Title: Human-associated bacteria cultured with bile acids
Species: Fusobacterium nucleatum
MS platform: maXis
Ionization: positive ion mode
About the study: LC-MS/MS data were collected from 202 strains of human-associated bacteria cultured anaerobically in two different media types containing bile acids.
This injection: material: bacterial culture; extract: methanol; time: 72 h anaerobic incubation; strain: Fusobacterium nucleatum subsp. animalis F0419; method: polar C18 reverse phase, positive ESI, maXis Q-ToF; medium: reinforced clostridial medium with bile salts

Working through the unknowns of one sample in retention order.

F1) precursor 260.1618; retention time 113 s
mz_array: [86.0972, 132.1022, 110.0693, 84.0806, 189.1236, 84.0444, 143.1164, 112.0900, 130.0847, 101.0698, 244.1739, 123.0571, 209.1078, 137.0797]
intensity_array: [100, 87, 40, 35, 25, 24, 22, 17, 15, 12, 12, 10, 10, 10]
ann: ["C5H12N+ loss of C6H10N2O4", "C6H14NO2+ loss of C5H8N2O2", null, "C5H10N+ loss of C6H12N2O4", "C8H17N2O3+ loss of C3H5NO", "C4H6NO+ loss of C7H16N2O3", null, null, null, null, null, null, null, null]
Likely formula C11H21N3O4 ([M+H]+, ion C11H22N3O4+). This scan alone may not settle the call.
Structure candidates for C11H21N3O4 [M+H]+, most likely first: 0.04 Gly-Ala-Ile, CCC(C)C(NC(=O)C(C)NC(=O)CN)C(=O)O; 0.03 Ala-Gly-Ile, CCC(C)C(NC(=O)CNC(=O)C(C)N)C(=O)O; 0.03 Gly-Ile-Ala, CCC(C)C(NC(=O)CN)C(=O)NC(C)C(=O)O; 0.90 not listed

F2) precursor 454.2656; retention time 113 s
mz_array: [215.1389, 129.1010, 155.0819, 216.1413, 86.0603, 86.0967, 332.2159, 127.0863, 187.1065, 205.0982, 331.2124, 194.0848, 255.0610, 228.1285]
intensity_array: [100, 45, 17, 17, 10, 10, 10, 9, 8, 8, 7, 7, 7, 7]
ann: ["C10H19N2O3+", null, "C7H11N2O2+", null, "C4H8NO+", "C5H12N+", null, "C6H11N2O+", null, "C11H13N2O2+", null, null, "C10H11N2O6+ loss of C11H25N3", null]
Likely formula C21H35N5O6 ([M+H]+, ion C21H36N5O6+). Likely class: Polypeptides. This scan alone may not settle the call.
Structure candidates for C21H35N5O6 [M+H]+, most likely first: 0.18 CC(C)C(NC(=O)C1CCCN1C(=O)C(CCCCN)NC(=O)C1CCC(=O)N1)C(=O)O (in silico); 0.82 not listed

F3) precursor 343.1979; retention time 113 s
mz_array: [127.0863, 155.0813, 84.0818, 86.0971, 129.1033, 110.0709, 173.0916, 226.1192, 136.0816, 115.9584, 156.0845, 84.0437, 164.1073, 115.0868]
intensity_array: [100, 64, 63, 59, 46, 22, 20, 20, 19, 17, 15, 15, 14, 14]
ann: ["C6H11N2O+", "C7H11N2O2+ loss of C8H16N2O3", null, "C5H12N+", null, "C5H8N3+", "C7H13N2O3+ loss of C8H14N2O2", "C10H16N3O3+ loss of C5H11NO2", null, null, null, "C4H6NO+", "C10H14NO+ loss of C5H13N3O4", "C5H11N2O+"]
Best ion formula, uncertain: C15H27N4O5+. This scan alone may not settle the call.

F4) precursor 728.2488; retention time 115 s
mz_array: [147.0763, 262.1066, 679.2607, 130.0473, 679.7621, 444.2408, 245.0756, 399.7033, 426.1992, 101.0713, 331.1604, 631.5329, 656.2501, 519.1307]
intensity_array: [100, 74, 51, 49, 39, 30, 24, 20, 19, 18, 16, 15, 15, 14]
Low-mass fragments fit 147.0763 C5H11N2O3+, 101.0713 C4H9N2O+. No formula scored well. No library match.

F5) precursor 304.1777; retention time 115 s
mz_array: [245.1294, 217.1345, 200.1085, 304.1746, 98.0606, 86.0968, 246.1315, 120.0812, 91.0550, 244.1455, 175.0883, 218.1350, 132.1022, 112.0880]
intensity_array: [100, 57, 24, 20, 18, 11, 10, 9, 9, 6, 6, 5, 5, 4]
ann: ["C14H17N2O2+ loss of CH5N3", "C13H17N2O+ loss of C2H5N3O", null, "C15H22N5O2+ precursor", "C5H8NO+", "C5H12N+", null, "C8H10N+ loss of C7H12N4O2", "C7H7+", "C14H18N3O+ loss of CH4N2O", null, null, "C6H14NO2+ loss of C9H8N4", null]
[M+H]+ of C15H21N5O2; probably N=C(N)NCCCC1NC(=O)C(Cc2ccccc2)NC1=O or a near isomer. Likely class: Carboxylic acids and derivatives.
Structure candidates for C15H21N5O2 [M+H]+, most likely first: 0.73 N=C(N)NCCCC1NC(=O)C(Cc2ccccc2)NC1=O; 0.27 not listed

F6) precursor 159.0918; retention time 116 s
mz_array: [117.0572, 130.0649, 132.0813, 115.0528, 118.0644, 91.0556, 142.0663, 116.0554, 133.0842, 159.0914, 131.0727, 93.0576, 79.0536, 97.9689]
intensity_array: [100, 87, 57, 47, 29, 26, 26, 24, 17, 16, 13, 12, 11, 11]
ann: ["C8H7N+•", "C9H8N+ loss of CH3N", "C9H10N+ loss of HCN", null, "C8H8N+ loss of C2H3N", null, null, null, null, "C10H11N2+ precursor", "C9H9N+•", "C6H7N+•", "C6H7+ loss of C4H4N2", null]
Likely formula C10H10N2 ([M+H]+, ion C10H11N2+). Likely class: Indoles and derivatives.
Structure candidates for C10H10N2 [M+H]+, most likely first: 0.39 1,2,3,4-tetrahydropyrrolo[2,3-b]indole, c1ccc2c3c([nH]c2c1)NCC3; 0.10 3-(aziridin-2-yl)-1H-indole, c1ccc2c(C3CN3)c[nH]c2c1; 0.06 2-(1H-indol-3-yl)ethanimine, N=CCc1c[nH]c2ccccc12; 0.45 not listed

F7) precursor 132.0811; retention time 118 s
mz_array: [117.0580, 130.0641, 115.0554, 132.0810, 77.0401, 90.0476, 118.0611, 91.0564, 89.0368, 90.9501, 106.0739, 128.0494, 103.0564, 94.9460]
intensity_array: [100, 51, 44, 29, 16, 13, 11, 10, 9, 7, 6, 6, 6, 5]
Ion formula C9H10N+; adduct and structure open. This scan alone may not settle the call.

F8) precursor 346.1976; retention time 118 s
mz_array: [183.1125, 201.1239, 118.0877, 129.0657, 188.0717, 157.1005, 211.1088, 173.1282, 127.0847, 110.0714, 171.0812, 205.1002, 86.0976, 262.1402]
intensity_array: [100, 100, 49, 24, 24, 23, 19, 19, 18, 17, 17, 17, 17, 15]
ann: ["C9H15N2O2+ loss of C6H13NO4", "C9H17N2O3+ loss of C6H11NO3", null, "C5H9N2O2+", "C11H10NO2+ loss of C4H18N2O4", "C12H13+ loss of C3H15N3O6", "C10H15N2O3+ loss of C5H13NO3", "C8H17N2O2+ loss of C7H11NO4", null, "C5H8N3+", "C12H11O+ loss of C3H17N3O5", null, null, "C10H20N3O5+ loss of C5H8O"]
Best ion formula, uncertain: C15H28N3O6+.
Structure candidates for C15H27N3O6 [M+H]+, most likely first: 0.14 Leu-Asp-Val, CC(C)CC(N)C(=O)NC(CC(=O)O)C(=O)NC(C(=O)O)C(C)C; 0.13 Asp-Ile-Val, CCC(C)C(NC(=O)C(N)CC(=O)O)C(=O)NC(C(=O)O)C(C)C; 0.07 Glu-Val-Val, CC(C)C(NC(=O)C(NC(=O)C(N)CCC(=O)O)C(C)C)C(=O)O; 0.06 Asp-Leu-Val, CC(C)CC(NC(=O)C(N)CC(=O)O)C(=O)NC(C(=O)O)C(C)C; 0.04 Ile-Asp-Val, CCC(C)C(N)C(=O)NC(CC(=O)O)C(=O)NC(C(=O)O)C(C)C; 0.56 not listed

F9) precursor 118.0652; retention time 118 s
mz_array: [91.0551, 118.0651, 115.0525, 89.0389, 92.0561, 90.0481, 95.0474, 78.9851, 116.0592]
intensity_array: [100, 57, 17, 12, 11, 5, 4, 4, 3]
ann: ["C7H7+ loss of HCN", null, null, "C7H5+ loss of CH3N", null, null, null, null, null]
Ion formula C8H8N+; adduct and structure open. This scan alone may not settle the call.

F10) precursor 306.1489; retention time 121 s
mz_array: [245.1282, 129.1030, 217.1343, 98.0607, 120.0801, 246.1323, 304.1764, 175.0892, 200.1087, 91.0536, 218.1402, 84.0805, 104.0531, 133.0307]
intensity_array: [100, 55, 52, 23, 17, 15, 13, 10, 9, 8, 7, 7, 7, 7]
Best ion formula, uncertain: C12H24N3O4S+. This scan alone may not settle the call.

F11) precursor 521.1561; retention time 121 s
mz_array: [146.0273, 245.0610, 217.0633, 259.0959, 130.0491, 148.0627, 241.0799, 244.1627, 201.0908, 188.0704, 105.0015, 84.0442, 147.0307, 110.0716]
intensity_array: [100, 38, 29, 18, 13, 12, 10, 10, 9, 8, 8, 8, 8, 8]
Low-mass fragments fit 130.0491 C5H8NO3+, 84.0442 C4H6NO+. No formula scored well. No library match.

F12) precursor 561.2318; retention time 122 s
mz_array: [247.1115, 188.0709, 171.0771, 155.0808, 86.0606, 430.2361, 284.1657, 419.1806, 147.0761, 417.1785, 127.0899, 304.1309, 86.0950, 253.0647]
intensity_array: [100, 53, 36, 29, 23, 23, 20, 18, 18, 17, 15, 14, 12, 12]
ann: [null, "C11H10NO2+", null, "C7H11N2O2+", "C4H8NO+", "C21H37NO6P+ loss of C2HN3O4", "C18H22NO2+", null, "C5H11N2O3+", null, null, null, null, null]
Tentatively phosphoramidon, CC(C)CC(NP(=O)(O)OC1OC(C)C(O)C(O)C1O)C(=O)NC(Cc1c[nH]c2ccccc12)C(=O)O or a related isomer (C23H34N3O10P, [M+NH4]+). This scan alone may not settle the call.
Structure candidates for C23H34N3O10P [M+NH4]+, most likely first: 0.52 phosphoramidon, CC(C)CC(NP(=O)(O)OC1OC(C)C(O)C(O)C1O)C(=O)NC(Cc1c[nH]c2ccccc12)C(=O)O; 0.48 not listed

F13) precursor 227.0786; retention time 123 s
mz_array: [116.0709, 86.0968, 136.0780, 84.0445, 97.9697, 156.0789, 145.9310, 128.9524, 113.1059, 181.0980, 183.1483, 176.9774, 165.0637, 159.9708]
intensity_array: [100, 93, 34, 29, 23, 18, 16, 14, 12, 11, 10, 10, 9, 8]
Low-mass fragments fit 116.0709 C5H10NO2+, 86.0968 C5H12N+, 84.0445 C4H6NO+. Commonly read as 86.0968 (leucine or isoleucine immonium), 84.0445 (glutamate or glutamine fragment), though other structures fit. No formula scored well. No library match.

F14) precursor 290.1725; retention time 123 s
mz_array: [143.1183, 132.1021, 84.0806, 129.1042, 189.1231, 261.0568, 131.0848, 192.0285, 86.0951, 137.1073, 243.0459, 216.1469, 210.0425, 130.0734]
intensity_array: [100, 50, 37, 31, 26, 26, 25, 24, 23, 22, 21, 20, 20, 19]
ann: ["C7H15N2O+ loss of C5H9NO4", "C6H14NO2+ loss of C6H10N2O3", "C5H10N+", null, "C8H17N2O3+ loss of C4H7NO2", null, "C10H11+ loss of C2H13N3O5", null, null, "C8H13N2+ loss of C4H11NO5", null, null, null, null]
Best ion formula, uncertain: C12H24N3O5+. This scan alone may not settle the call.
Structure candidates for C12H23N3O5 [M+H]+, most likely first: 0.12 Thr-Gly-Ile, CCC(C)C(NC(=O)CNC(=O)C(N)C(C)O)C(=O)O; 0.10 Thr-Gly-Leu, CC(C)CC(NC(=O)CNC(=O)C(N)C(C)O)C(=O)O; 0.04 Gly-Thr-Leu, CC(C)CC(NC(=O)C(NC(=O)CN)C(C)O)C(=O)O; 0.74 not listed

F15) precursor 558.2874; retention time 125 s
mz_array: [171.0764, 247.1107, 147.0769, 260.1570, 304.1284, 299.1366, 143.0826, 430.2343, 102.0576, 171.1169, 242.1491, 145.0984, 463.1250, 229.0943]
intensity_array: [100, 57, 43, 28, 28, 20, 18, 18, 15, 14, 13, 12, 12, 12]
ann: ["C7H11N2O3+", "C18H15O+", "C5H11N2O3+", null, "C15H18N3O4+", null, null, "C21H30N6O4+•", null, "C13H15+", "C11H20N3O3+", null, null, null]
Likely formula C23H39N7O9 ([M+H]+, ion C23H40N7O9+). This scan alone may not settle the call.

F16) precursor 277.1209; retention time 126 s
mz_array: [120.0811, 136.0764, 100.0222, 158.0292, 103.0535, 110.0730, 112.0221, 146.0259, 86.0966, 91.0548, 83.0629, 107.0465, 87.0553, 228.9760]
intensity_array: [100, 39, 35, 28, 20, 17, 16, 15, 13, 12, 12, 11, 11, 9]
Low-mass fragments fit 136.0764 C8H10NO+, 120.0811 C8H10N+, 103.0535 C8H7+, 91.0548 C7H7+, 87.0553 C3H7N2O+, 86.0966 C5H12N+. Commonly read as 136.0764 (tyrosine immonium), 120.0811 (phenylalanine immonium), though other structures fit. No formula scored well. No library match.

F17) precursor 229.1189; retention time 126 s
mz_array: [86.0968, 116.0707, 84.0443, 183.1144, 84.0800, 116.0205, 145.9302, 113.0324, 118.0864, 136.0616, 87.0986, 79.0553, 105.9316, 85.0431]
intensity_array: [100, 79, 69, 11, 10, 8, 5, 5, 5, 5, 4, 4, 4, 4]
ann: ["C5H12N+ loss of C5H5NO4", "C5H10NO2+ loss of C5H7NO2", "C4H6NO+ loss of C6H11NO3", null, "C5H10N+ loss of C5H7NO4", null, null, null, "C5H12NO2+ loss of C5H5NO2", null, null, null, null, null]
Likely formula C10H16N2O4 ([M+H]+, ion C10H17N2O4+). Likely class: Carboxylic acids and derivatives.

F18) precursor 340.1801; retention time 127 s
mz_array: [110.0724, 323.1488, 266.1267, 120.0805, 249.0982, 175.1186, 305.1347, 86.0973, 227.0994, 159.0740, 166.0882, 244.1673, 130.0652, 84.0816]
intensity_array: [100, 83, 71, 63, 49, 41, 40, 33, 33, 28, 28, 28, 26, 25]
Low-mass fragments fit 130.0652 C9H8N+, 120.0805 C8H10N+, 86.0973 C5H12N+, 84.0816 C5H10N+. Commonly read as 130.0652 (indole methylene), 120.0805 (phenylalanine immonium), 86.0973 (leucine or isoleucine immonium), though other structures fit. No formula scored well. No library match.

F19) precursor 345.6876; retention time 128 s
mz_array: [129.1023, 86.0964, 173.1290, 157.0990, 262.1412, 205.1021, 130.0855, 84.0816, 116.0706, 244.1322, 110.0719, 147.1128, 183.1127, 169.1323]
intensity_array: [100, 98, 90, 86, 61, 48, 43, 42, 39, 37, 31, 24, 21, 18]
Low-mass fragments fit 116.0706 C5H10NO2+, 86.0964 C5H12N+, 84.0816 C5H10N+. Commonly read as 86.0964 (leucine or isoleucine immonium), 84.0816 (lysine or pipecolate immonium), though other structures fit. No formula scored well. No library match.

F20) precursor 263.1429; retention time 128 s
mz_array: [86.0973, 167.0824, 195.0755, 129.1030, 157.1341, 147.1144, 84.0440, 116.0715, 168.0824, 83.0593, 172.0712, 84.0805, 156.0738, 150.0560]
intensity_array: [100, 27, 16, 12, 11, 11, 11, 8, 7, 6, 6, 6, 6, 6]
ann: ["C5H12N+ loss of C6H11NO3S", "C8H11N2O2+ loss of C3H12OS", null, "C6H13N2O+ loss of C5H10O2S", "C8H17N2O+ loss of C3H6O2S", null, "C4H6NO+ loss of C7H17NO2S", "C5H10NO2+ loss of C6H13NOS", null, null, null, "C5H10N+ loss of C6H13NO3S", null, null]
Likely formula C11H22N2O3S ([M+H]+, ion C11H23N2O3S+). Likely class: Carboxylic acids and derivatives.

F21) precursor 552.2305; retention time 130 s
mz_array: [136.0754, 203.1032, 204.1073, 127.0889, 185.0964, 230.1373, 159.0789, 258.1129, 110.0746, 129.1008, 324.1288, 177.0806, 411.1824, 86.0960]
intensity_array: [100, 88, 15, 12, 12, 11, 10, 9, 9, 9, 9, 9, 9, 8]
ann: ["C8H10NO+", "C8H15N2O4+", null, null, "C13H13O+", null, null, "C15H16NO3+", null, null, null, null, null, "C5H12N+"]
Likely formula C24H33N5O10 ([M+H]+, ion C24H34N5O10+). Likely class: Polypeptides. This scan alone may not settle the call.
Structure candidates for C24H33N5O10 [M+H]+, most likely first: 0.49 CC(NC(=O)C(N)CC(=O)O)C(=O)NC(Cc1ccc(O)cc1)C(=O)N1CCCC1C(=O)NC(CO)C(=O)O; 0.51 not listed

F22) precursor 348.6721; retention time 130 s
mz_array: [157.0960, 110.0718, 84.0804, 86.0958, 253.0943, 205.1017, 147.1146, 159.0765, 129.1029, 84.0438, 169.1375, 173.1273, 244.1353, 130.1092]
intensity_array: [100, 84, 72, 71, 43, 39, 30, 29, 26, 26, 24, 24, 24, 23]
Low-mass fragments fit 129.1029 C6H13N2O+, 86.0958 C5H12N+, 84.0804 C5H10N+, 84.0438 C4H6NO+. Commonly read as 86.0958 (leucine or isoleucine immonium), 84.0804 (lysine or pipecolate immonium), 84.0438 (glutamate or glutamine fragment), though other structures fit. No formula scored well. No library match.

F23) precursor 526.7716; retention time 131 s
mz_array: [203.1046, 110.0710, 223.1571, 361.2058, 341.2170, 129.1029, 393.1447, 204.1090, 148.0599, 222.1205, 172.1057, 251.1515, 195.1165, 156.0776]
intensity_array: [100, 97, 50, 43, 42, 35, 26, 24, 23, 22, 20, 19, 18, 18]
Low-mass fragments fit 129.1029 C6H13N2O+, 110.0710 C5H8N3+. Commonly read as 110.0710 (histidine immonium), though other structures fit. No formula scored well. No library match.

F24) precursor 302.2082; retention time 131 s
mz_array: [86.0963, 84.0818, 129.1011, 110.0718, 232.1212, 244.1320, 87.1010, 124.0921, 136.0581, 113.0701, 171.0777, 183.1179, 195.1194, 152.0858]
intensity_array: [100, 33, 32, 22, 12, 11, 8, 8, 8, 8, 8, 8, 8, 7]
ann: ["C5H12N+", null, null, "C5H8N3+ loss of C9H20O4", null, null, null, null, null, "C5H9N2O+ loss of C9H19NO3", null, null, null, null]
Best ion formula, uncertain: C14H28N3O4+.
Structure candidates for C14H27N3O4 [M+H]+, most likely first: 0.07 Ile-Gly-Ile, CCC(C)C(N)C(=O)NCC(=O)NC(C(=O)O)C(C)CC; 0.04 Leu-Gly-Ile, CCC(C)C(NC(=O)CNC(=O)C(N)CC(C)C)C(=O)O; 0.89 not listed

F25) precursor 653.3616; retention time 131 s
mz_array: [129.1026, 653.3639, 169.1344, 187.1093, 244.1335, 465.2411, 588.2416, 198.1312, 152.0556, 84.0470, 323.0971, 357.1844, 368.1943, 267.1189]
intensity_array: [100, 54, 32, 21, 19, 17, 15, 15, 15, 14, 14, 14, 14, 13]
Low-mass fragments fit 169.1344 C9H17N2O+, 129.1026 C6H13N2O+. No formula scored well. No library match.

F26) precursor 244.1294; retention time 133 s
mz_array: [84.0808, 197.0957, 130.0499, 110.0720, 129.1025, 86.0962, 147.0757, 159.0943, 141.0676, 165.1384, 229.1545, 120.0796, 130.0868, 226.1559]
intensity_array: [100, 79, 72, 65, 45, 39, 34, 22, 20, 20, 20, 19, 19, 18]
Best ion formula, uncertain: C10H18N3O4+.

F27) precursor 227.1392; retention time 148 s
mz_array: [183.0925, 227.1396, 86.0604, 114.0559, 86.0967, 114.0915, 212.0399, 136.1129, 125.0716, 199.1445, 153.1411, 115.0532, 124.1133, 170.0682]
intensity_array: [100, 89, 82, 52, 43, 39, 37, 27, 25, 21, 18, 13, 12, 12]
ann: [null, "C11H19N2O3+ precursor", "C4H8NO+ loss of C7H11NO2", "C5H8NO2+ loss of C6H11NO", "C5H12N+ loss of C6H7NO3", "C6H12NO+ loss of C5H7NO2", null, "C9H14N+ loss of C2H5NO3", "C6H9N2O+ loss of C5H10O2", "C10H19N2O2+ loss of CO", null, "C9H7+ loss of C2H12N2O3", null, "C7H10N2O3+•"]
Ion formula C11H19N2O3+; adduct and structure open. Likely class: Carboxylic acids and derivatives.

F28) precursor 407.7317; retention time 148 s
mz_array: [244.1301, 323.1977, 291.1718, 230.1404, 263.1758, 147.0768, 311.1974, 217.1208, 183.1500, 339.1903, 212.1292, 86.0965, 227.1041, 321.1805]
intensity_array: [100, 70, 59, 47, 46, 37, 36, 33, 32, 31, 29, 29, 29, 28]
Low-mass fragments fit 86.0965 C5H12N+. Commonly read as 86.0965 (leucine or isoleucine immonium), though other structures fit. No formula scored well. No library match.

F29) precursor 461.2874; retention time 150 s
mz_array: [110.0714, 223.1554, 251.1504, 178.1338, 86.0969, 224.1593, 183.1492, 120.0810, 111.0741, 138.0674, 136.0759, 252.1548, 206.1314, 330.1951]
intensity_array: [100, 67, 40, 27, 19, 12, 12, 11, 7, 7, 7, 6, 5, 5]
Low-mass fragments fit 136.0759 C8H10NO+, 120.0810 C8H10N+, 86.0969 C5H12N+. Commonly read as 86.0969 (leucine or isoleucine immonium), though other structures fit. No formula scored well. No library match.
